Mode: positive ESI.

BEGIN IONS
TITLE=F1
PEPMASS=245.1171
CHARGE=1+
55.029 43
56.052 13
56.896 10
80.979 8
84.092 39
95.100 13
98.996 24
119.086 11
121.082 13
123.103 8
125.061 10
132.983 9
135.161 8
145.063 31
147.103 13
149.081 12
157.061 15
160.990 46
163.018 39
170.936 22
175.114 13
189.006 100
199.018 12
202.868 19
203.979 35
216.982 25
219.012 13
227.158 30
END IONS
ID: Ion formula probably C15H17O3+. This ion alone may not settle the call. Much of the strong signal is not assigned to this ion. tR 735 s.

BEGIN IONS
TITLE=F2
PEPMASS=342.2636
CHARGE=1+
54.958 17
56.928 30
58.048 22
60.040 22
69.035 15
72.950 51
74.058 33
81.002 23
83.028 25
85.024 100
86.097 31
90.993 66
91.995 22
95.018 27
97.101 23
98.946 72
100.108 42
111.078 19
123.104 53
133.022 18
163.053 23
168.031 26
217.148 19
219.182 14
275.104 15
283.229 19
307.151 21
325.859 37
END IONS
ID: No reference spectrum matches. No confident formula. tR 737 s.

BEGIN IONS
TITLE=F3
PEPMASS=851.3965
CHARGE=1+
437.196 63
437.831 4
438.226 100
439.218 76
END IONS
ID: Ion formula probably C48H60NaO12+. A better scan would help confirm this. tR 738 s.

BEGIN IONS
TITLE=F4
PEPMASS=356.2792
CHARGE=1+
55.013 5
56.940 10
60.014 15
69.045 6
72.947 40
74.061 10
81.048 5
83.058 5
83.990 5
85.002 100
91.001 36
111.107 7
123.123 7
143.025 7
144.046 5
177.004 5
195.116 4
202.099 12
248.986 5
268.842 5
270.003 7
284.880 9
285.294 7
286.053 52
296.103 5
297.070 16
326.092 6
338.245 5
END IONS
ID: Ion formula probably C20H38NO4+. A better scan would help confirm this. Much of the strong signal is not assigned to this ion. tR 738 s.

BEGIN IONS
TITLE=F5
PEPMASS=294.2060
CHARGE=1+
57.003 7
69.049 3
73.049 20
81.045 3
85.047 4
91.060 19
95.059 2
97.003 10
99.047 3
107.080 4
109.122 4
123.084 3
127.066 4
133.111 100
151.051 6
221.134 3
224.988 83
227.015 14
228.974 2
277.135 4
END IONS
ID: Ion formula probably C17H28NO3+. A better scan would help confirm this. Much of the strong signal is not assigned to this ion. tR 738 s.

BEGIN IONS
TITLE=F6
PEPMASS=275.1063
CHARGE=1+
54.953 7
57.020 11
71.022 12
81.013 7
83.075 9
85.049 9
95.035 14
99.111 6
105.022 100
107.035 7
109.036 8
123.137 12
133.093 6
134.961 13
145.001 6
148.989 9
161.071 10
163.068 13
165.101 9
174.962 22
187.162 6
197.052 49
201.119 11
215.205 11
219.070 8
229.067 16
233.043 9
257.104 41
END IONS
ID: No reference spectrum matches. No confident formula. tR 738 s.

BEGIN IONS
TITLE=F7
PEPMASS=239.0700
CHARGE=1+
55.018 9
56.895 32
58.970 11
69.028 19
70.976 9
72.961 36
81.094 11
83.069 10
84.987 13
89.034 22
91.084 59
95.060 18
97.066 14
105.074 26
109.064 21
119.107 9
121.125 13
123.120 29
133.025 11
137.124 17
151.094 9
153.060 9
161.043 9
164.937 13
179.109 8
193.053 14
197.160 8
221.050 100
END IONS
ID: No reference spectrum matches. No confident formula. tR 738 s.

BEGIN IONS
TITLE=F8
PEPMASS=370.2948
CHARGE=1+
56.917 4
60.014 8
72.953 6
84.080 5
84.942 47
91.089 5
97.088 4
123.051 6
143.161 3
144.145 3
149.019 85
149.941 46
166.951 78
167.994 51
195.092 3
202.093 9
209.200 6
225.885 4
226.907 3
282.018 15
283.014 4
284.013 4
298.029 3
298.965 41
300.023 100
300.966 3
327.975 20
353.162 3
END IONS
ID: The ion is C21H40NO4+. A better scan would help confirm this. Much of the strong signal is not assigned to this ion. tR 739 s.

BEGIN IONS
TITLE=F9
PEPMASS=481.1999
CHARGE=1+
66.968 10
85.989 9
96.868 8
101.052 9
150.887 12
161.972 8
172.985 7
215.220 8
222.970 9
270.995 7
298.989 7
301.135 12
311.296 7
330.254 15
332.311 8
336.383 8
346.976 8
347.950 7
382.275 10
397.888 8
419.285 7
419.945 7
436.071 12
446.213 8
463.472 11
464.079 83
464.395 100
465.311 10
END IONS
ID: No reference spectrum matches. No confident formula. Losses from the precursor: C6H12O6 to 301.135. tR 739 s.

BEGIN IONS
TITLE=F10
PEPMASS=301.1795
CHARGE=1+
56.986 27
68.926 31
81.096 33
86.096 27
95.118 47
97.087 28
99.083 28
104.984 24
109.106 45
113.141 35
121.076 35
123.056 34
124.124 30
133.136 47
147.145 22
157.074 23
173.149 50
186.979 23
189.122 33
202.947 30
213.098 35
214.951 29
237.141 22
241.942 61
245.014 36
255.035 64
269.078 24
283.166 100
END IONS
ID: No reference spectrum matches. No confident formula. tR 739 s.

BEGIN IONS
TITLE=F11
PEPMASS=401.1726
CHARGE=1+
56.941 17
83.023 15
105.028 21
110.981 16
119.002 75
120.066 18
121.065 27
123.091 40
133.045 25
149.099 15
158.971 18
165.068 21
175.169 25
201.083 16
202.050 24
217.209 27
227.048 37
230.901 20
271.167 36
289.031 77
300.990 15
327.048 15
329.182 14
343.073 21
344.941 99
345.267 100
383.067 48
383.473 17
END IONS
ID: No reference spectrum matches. No confident formula. tR 740 s.

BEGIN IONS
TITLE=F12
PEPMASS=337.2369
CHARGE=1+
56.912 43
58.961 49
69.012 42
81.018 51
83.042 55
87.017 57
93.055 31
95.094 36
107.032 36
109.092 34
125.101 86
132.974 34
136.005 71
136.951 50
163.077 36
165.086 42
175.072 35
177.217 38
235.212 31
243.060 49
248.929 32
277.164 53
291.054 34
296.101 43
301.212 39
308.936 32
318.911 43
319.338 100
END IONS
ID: Ion formula probably C20H33O4+. tR 740 s.

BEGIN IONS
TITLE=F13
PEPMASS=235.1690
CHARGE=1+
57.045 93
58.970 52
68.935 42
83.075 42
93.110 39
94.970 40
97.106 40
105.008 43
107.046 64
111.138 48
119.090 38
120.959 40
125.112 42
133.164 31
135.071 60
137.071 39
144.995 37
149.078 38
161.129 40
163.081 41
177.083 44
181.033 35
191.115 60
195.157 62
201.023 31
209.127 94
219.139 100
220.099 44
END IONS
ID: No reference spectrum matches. No confident formula. tR 740 s.

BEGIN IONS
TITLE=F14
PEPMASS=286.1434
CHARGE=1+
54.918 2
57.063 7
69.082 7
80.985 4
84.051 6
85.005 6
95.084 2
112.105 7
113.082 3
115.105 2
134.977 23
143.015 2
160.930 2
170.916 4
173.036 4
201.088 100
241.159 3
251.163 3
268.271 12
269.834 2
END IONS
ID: Ion formula probably C17H20NO3+. Much of the strong signal is not assigned to this ion. tR 740 s.

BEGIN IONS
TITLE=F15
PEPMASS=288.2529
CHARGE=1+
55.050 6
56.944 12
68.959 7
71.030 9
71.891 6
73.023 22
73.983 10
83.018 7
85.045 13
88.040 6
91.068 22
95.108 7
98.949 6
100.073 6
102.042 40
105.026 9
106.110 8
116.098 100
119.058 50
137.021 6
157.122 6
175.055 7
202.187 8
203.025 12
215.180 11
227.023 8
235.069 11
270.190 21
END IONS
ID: Ion formula probably C16H34NO3+. A better scan would help confirm this. tR 740 s.

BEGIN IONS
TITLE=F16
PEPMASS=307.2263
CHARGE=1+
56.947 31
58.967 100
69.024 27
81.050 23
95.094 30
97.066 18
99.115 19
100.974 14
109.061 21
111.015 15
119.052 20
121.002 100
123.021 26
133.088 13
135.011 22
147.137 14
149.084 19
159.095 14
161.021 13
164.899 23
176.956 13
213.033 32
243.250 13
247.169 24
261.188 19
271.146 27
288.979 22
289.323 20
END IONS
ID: Ion formula probably C19H31O3+. This ion alone may not settle the call. Much of the strong signal is not assigned to this ion. tR 740 s.

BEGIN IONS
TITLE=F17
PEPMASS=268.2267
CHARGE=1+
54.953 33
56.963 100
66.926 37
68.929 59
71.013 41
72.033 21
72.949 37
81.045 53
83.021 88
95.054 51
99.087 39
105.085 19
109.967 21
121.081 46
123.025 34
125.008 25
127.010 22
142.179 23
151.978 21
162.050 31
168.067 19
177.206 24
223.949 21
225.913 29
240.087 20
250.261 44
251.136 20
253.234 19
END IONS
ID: Ion formula probably C16H30NO2+. A better scan would help confirm this. Much of the strong signal is not assigned to this ion. tR 740 s.

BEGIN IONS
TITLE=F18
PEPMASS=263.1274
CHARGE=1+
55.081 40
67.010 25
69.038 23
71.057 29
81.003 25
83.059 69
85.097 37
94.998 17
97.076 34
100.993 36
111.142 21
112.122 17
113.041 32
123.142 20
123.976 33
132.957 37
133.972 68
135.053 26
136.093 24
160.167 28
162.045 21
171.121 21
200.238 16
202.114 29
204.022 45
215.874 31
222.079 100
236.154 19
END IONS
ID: Ion formula probably C15H19O4+. A better scan would help confirm this. Much of the strong signal is not assigned to this ion. tR 741 s.

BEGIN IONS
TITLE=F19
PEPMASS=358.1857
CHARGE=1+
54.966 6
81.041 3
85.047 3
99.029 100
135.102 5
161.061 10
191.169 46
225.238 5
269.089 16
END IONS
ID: Ion formula probably C17H28NO7+. A better scan would help confirm this. tR 741 s.

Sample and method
Organism: Homo sapiens
Mass spectrometer: Orbitrap Eclipse
Study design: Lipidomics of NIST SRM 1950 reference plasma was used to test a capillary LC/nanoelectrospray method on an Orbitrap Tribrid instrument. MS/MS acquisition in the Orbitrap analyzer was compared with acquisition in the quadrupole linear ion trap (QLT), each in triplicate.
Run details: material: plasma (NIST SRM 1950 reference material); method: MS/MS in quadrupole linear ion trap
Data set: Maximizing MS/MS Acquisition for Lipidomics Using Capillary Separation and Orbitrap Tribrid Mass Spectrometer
Tags: lipidomics, nanoLC, tribrid instrument
Repository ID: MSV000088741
